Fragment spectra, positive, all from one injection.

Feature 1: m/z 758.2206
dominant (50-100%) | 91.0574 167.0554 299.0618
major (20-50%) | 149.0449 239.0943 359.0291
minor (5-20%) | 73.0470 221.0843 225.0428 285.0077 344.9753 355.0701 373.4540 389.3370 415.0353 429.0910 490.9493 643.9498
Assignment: Likely siloxane background ion. Observed at 1108 s.

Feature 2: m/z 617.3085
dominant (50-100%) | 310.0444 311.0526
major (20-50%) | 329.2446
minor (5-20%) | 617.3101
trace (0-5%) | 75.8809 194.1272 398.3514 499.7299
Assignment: Formula candidates: C35H46NaO8+, score 0.48. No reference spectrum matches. Observed at 498 s.

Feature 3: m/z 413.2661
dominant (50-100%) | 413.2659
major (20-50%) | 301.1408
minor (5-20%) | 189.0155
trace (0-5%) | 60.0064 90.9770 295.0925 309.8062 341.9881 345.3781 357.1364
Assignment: Tentatively Dioctyl Phthalate, CCCCCCCCOC(=O)c1ccccc1C(=O)OCCCCCCCC or a related isomer (C24H38O4, [M+Na]+). Class: Benzene and substituted derivatives. Observed at 883 s.
Candidates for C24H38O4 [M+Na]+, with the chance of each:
- Dioctyl Phthalate, CCCCCCCCOC(=O)c1ccccc1C(=O)OCCCCCCCC (0.55)
- Diisooctyl phthalate, CC(C)CCCCCOC(=O)c1ccccc1C(=O)OCCCCCC(C)C (0.11)
- CCCCCCC(C)OC(=O)c1ccccc1C(=O)OC(C)CCCCCC (0.05)
- something else (0.29)
Assigned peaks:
- 413.2659 precursor
- 301.1408 C16H22NaO4+
- 189.0155 C8H6NaO4+

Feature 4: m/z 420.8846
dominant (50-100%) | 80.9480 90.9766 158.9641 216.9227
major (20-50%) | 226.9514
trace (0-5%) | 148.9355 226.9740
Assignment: Likely inorganic or metal-containing ion. Observed at 1156 s.

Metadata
Instrument: Q Exactive
Preparation in this study: Natural product library plates analysed by LC-MS/MS, Q Exactive, positive ionisation mode.
Material: natural product library plate
Method: Q Exactive, positive mode
Title: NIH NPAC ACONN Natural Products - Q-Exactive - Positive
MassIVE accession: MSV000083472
